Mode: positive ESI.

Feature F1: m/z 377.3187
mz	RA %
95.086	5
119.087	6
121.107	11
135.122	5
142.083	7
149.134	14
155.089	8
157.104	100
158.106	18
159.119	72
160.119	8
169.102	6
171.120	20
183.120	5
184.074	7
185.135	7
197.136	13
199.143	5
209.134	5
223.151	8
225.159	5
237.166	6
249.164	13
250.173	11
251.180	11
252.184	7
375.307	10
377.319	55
Low-mass fragments fit 169.102 C13H13+, 149.134 C11H17+. Retention time: 483 s.

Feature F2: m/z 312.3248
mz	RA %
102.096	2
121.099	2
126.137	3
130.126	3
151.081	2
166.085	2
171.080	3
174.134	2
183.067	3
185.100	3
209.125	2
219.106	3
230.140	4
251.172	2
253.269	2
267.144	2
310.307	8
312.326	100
Tentative composition C20H42NO+. A better scan would help confirm this. Retention time: 500 s.

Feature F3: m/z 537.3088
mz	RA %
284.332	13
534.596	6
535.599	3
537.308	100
Tentative composition C31H47NaO4P+. Another ion of the same compound would help confirm this. Retention time: 496 s.

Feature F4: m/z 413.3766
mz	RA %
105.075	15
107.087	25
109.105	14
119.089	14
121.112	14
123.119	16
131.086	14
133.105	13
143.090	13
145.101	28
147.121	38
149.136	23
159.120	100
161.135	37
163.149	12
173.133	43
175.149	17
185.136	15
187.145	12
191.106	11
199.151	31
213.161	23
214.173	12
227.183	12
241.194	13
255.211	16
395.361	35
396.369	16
Ion formula C29H49O+; adduct and structure open. A better scan would help confirm this. Some main peaks are unassigned, so the spectrum may be mixed. Retention time: 508 s.

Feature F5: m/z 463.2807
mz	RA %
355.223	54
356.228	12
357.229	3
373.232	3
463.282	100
Tentative composition C28H40NaO4+. A better scan would help confirm this. Retention time: 465 s.

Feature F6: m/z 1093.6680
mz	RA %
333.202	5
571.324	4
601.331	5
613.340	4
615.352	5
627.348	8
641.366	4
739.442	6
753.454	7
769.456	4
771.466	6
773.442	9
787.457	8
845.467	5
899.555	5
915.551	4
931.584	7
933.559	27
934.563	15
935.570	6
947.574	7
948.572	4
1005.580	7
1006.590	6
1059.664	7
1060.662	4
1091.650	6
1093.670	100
A weak lead: PI 52:10, C61H99O13P, [M+Na]+. Another ion of the same compound would help confirm this. Retention time: 462 s.
Annotated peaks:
915.551 C53H81NaO9P+
931.584 C54H85NaO9P+
933.559 C51H82O13P+
947.574 C52H84O13P+
1006.590 C56H88NaO12P+•
1093.670 precursor

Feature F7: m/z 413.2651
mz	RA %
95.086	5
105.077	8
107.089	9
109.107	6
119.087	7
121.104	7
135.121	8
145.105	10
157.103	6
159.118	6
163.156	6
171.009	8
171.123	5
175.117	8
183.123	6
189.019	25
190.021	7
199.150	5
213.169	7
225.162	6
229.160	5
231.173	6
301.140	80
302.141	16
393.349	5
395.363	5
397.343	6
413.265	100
C24H38NaO4+; most likely C24H38O4 as [M+Na]+. No structure assigned. Retention time: 504 s.

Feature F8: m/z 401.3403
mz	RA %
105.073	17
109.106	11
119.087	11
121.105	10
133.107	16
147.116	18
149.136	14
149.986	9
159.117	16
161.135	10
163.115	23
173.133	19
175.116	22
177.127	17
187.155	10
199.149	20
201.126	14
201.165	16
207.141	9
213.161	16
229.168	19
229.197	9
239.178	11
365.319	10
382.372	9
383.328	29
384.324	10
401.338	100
Low-mass fragments fit 159.117 C12H15+, 119.087 C9H11+. Retention time: 491 s.

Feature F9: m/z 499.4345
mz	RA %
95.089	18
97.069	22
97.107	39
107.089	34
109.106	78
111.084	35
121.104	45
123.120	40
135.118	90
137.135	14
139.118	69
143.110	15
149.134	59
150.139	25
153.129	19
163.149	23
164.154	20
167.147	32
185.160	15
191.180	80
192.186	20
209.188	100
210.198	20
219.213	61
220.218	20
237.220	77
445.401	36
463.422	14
Low-mass fragments fit 163.149 C12H19+, 149.134 C11H17+, 135.118 C10H15+. Retention time: 498 s.

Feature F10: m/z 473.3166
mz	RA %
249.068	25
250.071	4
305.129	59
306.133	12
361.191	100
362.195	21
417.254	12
Candidate ion formulas, none certain: C31H41N2O2+ 0.10. Retention time: 506 s.

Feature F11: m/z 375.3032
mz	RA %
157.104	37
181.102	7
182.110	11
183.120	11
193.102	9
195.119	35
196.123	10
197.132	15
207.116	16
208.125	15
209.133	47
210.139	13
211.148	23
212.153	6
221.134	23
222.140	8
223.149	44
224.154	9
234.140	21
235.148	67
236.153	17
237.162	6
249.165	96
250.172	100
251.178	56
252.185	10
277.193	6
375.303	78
Candidate ion formulas, none certain: C28H39+ 0.76; C20H43N2O2S+ 0.08. Assuming C28H39+: main product ions: 249.165 C19H21+, 235.148 C18H19+, 223.149 C17H19+, 221.134 C17H17+, 211.148 C16H19+, 209.133 C16H17+, 195.119 C15H15+, 193.102 C15H13+, 181.102 C14H13+. Retention time: 478 s.

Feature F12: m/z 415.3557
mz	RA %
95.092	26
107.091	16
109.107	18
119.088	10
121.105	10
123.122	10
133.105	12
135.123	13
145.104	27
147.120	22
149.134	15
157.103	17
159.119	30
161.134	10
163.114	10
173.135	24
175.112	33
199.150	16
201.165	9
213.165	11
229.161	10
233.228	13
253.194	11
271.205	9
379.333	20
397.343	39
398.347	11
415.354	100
Low-mass fragments fit 161.134 C12H17+, 149.134 C11H17+. Retention time: 501 s.

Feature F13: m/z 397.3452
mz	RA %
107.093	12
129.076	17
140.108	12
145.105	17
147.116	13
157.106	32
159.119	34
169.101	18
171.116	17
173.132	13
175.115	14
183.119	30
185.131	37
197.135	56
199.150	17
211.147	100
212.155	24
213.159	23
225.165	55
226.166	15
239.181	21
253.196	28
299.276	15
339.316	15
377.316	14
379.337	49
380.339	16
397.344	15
Tentative composition C28H45O+. Another ion of the same compound would help confirm this. Retention time: 499 s.

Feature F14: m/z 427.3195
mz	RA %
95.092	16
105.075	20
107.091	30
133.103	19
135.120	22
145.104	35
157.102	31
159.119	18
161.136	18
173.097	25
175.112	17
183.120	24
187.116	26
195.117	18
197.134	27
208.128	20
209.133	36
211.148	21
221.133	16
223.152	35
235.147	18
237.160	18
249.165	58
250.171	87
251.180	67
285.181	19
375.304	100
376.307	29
Ion formula C28H43O3+; adduct and structure open. A better scan would help confirm this. Retention time: 478 s.

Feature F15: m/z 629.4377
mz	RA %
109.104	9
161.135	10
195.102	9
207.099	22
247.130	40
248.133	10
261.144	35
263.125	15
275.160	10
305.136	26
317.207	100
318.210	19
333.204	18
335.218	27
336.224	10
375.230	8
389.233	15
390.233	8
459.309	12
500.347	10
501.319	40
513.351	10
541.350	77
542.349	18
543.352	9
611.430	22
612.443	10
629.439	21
Losses from the precursor: H2O to 611.430. Retention time: 488 s.

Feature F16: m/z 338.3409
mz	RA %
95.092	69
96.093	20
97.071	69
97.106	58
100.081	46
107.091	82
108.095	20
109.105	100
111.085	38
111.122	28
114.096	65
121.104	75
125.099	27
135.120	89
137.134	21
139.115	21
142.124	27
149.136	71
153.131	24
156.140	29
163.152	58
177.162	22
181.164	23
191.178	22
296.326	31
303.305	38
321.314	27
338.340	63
Losses from the precursor: H2O + NH3 to 303.305. Low-mass fragments fit 137.134 C10H17+. Retention time: 507 s.

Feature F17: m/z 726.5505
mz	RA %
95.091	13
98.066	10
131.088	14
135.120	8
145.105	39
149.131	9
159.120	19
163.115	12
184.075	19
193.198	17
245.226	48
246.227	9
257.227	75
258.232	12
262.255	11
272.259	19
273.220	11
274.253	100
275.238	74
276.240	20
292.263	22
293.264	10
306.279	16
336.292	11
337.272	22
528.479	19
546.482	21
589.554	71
Probably HexCer 35:3;O3, C41H75NO9, as [M+H]+. Retention time: 480 s.
Annotated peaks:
184.075 C9H12O4+•
245.226 C18H29+
257.227 C19H29+
262.255 C18H32N+
272.259 C16H34NO2+
274.253 C19H32N+
275.238 C19H31O+
292.263 C19H34NO+
306.279 C20H36NO+
336.292 C21H38NO2+
528.479 C35H62NO2+
546.482 C39H62O+•

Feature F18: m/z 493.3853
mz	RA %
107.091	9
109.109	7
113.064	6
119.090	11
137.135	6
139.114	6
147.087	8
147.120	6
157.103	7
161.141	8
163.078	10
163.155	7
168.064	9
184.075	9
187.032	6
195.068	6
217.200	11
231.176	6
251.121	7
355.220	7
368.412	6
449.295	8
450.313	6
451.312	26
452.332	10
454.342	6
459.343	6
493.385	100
Low-mass fragments fit 161.141 C6H17N4O+, 157.103 C12H13+. Retention time: 473 s.

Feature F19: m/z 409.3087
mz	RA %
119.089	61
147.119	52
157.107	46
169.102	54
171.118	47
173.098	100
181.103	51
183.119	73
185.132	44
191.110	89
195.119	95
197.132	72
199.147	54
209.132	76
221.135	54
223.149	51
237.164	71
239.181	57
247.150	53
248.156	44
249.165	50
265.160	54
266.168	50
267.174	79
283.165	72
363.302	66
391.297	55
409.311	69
Tentative composition C28H41O2+. A better scan would help confirm this. Retention time: 477 s.

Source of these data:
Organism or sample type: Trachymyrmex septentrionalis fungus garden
Acquired on: maXis
This injection: treatment: PBS control; time: day 2; extract: dichloromethane:methanol 2:1; material: fungus garden
Dataset: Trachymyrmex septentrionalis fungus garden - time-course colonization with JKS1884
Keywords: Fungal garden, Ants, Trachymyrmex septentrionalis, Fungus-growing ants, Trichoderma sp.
